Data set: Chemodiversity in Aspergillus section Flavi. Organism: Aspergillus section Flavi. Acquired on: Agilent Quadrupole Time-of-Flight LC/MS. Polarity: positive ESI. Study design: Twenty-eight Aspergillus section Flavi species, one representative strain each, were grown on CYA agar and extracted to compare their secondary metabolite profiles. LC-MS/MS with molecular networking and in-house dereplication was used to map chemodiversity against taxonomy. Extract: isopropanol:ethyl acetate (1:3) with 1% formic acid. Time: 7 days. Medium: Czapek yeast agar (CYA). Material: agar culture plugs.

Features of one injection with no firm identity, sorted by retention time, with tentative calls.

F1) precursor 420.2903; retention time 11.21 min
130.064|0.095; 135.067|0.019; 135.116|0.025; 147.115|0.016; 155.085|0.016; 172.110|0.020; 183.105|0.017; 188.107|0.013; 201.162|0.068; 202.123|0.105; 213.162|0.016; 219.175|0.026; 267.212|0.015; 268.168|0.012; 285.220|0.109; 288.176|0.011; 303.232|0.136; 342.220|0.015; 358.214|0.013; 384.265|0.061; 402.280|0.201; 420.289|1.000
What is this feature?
Mass differences fit H2O to 402.280. Fragment formulas: 402.280 C28H36NO+, 303.232 C20H31O2+, 285.220 C20H29O+, 219.175 C15H23O+, 202.123 C13H16NO+, 130.064 C9H8N+. Tentative composition C28H38NO2+. Confidence 0.59.

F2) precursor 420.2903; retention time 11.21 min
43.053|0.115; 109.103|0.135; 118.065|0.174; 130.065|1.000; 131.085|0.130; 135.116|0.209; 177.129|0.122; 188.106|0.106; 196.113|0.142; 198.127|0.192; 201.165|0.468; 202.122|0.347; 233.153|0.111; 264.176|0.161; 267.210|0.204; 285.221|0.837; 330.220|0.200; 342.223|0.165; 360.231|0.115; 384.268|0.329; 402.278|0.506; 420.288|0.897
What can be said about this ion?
Mass differences fit H2O to 402.278, 2 H2O to 384.268. Candidate ion formulas, none certain: C28H38NO2+ 0.71. If C28H38NO2+: fragment formulas: 285.221 C20H29O+, 130.065 C9H8N+.

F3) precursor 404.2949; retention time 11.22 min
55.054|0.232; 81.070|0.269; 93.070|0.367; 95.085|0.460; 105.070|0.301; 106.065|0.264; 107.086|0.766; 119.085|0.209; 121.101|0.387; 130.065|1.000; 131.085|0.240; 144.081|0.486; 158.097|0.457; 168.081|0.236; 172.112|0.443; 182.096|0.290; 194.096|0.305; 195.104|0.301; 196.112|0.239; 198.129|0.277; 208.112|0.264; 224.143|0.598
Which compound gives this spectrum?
Fragment formulas: 224.143 C16H18N+, 130.065 C9H8N+, 107.086 C8H11+. Likely formula C28H37NO ([M+H]+, ion C28H38NO+). Confidence 0.81.
